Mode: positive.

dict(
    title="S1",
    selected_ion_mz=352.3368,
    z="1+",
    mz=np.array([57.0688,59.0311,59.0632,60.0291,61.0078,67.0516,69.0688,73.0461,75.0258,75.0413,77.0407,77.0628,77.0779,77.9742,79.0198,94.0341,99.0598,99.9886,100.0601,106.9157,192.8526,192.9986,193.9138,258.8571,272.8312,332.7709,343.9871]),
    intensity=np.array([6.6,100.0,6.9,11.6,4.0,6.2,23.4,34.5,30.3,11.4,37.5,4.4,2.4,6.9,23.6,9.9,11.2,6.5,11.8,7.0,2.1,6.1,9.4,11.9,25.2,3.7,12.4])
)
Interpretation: Low-mass fragments fit 69.0688 C5H9+, 57.0688 C4H9+. No formula scored well. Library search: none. Eluted at 14.0 min.

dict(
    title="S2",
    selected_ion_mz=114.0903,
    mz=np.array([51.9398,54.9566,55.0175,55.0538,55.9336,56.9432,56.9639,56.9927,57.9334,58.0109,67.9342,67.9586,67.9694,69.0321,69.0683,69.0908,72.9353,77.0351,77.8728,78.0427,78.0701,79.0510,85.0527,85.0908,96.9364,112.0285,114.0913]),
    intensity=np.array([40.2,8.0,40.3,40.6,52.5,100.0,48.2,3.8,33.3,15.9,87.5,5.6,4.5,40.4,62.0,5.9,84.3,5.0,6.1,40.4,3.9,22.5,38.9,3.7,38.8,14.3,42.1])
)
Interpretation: Losses from the precursor: CH3NO to 69.0683, C2H7N to 69.0321, C3H9N to 55.0175. Fragments: 69.0683 C5H9+, 69.0321 C4H5O+, 55.0538 C4H7+, 55.0175 C3H3O+. Tentative composition C6H12NO+. Much of the strong signal is not assigned to this ion. Eluted at 14.1 min.

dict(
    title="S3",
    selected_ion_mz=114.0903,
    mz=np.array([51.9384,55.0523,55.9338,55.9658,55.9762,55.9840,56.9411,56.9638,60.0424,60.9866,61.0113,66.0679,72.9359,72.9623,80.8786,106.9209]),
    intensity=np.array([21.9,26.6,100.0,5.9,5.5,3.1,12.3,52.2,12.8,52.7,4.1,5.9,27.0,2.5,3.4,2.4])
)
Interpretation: Likely inorganic or metal-containing ion. Eluted at 14.1 min.

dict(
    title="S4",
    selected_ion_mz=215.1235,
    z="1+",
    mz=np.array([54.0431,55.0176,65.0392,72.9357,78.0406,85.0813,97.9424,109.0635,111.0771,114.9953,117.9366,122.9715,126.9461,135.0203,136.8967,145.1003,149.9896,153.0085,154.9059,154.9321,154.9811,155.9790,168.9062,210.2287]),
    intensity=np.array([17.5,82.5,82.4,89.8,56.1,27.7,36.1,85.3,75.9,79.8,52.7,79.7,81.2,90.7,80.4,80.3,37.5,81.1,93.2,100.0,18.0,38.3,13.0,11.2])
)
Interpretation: No formula scored well. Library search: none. Eluted at 14.1 min.

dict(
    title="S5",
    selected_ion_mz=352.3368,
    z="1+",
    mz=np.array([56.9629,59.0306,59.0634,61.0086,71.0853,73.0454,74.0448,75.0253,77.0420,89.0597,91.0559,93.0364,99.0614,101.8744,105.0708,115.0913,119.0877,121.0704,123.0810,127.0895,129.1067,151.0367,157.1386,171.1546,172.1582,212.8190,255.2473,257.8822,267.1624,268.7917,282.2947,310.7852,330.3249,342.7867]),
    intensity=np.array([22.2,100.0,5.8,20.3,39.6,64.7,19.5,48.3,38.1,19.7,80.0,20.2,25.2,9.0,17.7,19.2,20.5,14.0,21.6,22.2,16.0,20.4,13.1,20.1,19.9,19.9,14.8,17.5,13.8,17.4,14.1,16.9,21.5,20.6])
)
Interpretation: Low-mass fragments fit 89.0597 C4H9O2+, 71.0853 C5H11+. Possible markers: 89.0597 (polyethylene glycol unit). No formula scored well. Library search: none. Eluted at 14.2 min.

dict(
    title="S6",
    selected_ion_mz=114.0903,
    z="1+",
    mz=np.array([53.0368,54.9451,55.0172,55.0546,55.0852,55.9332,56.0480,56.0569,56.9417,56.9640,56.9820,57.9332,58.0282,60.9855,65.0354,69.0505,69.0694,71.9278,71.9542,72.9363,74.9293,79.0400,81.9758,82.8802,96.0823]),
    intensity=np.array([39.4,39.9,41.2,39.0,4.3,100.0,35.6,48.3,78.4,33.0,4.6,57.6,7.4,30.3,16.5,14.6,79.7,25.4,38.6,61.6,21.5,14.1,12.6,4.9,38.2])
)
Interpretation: Losses from the precursor: CH3NO to 69.0694, C3H9N to 55.0172. Fragments: 69.0694 C5H9+, 56.0480 C3H6N+, 55.0546 C4H7+, 55.0172 C3H3O+. C6H12NO+; most likely C6H11NO as [M+H]+. No structure assigned. Much of the strong signal is not assigned to this ion. Eluted at 14.2 min.

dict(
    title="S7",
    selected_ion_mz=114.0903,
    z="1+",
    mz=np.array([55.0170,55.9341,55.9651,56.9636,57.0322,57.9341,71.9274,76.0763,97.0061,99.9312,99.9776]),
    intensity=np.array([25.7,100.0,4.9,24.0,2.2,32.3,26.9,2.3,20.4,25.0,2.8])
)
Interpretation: Likely inorganic or metal-containing ion. Eluted at 14.2 min.

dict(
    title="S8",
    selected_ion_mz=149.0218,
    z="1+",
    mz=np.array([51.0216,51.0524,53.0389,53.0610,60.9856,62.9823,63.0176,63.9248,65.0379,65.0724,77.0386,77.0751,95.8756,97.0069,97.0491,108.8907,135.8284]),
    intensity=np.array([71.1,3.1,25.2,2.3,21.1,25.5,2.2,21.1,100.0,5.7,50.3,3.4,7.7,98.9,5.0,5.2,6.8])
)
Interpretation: Fragment formulas: 77.0386 C6H5+, 65.0379 C5H5+, 51.0216 C4H3+. Tentative composition C8H5O3+. Eluted at 14.2 min.

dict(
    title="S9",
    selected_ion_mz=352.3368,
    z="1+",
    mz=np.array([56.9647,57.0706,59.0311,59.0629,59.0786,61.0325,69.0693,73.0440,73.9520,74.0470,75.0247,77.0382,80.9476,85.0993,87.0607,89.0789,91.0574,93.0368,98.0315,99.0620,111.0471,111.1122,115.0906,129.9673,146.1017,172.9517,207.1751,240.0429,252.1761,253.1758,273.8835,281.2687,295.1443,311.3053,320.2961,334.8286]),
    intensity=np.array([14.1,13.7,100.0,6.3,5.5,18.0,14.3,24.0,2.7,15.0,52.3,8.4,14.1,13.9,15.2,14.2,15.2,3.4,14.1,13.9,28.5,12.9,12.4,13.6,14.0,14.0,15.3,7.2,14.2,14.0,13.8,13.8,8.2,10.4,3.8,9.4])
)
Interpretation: Low-mass fragments fit 77.0382 C6H5+, 69.0693 C5H9+. No formula scored well. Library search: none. Eluted at 14.3 min.

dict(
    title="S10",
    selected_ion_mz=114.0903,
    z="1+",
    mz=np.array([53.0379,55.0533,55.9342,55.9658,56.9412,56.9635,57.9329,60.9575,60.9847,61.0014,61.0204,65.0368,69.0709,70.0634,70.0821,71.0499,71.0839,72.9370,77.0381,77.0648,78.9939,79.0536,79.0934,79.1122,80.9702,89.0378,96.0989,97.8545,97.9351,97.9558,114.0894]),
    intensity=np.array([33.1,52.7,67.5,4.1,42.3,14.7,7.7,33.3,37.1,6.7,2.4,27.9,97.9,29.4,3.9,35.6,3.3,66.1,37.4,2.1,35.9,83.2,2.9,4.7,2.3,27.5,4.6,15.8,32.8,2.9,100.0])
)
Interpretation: Losses from the precursor: H2O + NH3 to 79.0536. Fragments: 79.0536 C6H7+, 55.0533 C4H7+, 53.0379 C4H5+. Ion formula C6H12NO+; adduct and structure open. Much of the strong signal is not assigned to this ion. Eluted at 14.3 min.

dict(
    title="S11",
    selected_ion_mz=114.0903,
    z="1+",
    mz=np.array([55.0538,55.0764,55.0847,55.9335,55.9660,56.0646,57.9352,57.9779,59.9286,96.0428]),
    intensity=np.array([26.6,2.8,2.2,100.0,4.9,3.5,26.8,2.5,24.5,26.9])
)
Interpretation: Ion formula C6H12NO+; adduct and structure open. A better scan would help confirm this. Much of the strong signal is not assigned to this ion. Eluted at 14.3 min.

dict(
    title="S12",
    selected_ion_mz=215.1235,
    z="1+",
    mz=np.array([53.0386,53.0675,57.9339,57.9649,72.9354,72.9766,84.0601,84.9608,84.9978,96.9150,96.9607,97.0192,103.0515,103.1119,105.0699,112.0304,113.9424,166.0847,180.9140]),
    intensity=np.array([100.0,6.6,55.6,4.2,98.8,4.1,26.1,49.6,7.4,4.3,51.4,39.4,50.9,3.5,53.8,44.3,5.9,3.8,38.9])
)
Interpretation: No formula scored well. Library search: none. Eluted at 14.3 min.

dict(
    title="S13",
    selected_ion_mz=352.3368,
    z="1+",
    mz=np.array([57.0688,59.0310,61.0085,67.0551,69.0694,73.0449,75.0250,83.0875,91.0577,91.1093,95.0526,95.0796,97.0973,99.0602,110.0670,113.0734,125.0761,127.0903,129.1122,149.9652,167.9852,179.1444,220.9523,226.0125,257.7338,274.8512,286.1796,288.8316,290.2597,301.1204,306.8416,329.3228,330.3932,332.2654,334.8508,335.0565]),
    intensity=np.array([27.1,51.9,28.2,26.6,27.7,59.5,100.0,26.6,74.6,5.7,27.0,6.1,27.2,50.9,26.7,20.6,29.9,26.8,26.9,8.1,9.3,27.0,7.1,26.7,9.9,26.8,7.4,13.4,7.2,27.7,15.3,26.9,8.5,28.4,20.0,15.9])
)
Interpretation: Low-mass fragments fit 69.0694 C5H9+, 57.0688 C4H9+. No formula scored well. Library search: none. Eluted at 14.4 min.

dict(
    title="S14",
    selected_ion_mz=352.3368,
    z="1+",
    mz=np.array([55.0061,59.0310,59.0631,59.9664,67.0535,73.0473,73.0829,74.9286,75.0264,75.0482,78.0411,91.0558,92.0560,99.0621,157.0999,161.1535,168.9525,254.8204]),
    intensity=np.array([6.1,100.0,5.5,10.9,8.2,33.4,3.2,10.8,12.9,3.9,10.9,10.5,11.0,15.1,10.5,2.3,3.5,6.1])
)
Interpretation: Low-mass fragments fit 67.0535 C5H7+. No formula scored well. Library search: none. Eluted at 14.4 min.

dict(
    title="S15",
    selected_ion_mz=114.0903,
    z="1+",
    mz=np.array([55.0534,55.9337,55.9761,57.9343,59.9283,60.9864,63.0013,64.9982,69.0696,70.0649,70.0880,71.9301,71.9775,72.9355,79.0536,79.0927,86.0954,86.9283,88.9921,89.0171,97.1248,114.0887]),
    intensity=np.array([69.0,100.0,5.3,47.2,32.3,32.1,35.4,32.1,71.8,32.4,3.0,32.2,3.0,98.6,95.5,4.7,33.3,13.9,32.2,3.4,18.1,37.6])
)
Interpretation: Losses from the precursor: CO to 86.0954, H2O + NH3 to 79.0536, CH3NO to 69.0696. Fragments: 79.0536 C6H7+, 69.0696 C5H9+, 55.0534 C4H7+. C6H12NO+; most likely C6H11NO as [M+H]+. No structure assigned. Much of the strong signal is not assigned to this ion. Eluted at 14.4 min.

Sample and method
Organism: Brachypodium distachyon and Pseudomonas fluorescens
Acquired on: 6520 Quadrupole Time-of-Flight LC/MS
Preparation in this study: Nutrient solution centrifuged, 1.6 mL dried and redissolved in 100 uL water; 20 uL injected on C18 (Hypersil Gold AQ) column, water/acetonitrile formic acid gradient, Agilent 6520 qTOF, positive mode, m/z 100-1500.
Strain: Bd21 and SBW25
Material: plant growth solution
Dataset: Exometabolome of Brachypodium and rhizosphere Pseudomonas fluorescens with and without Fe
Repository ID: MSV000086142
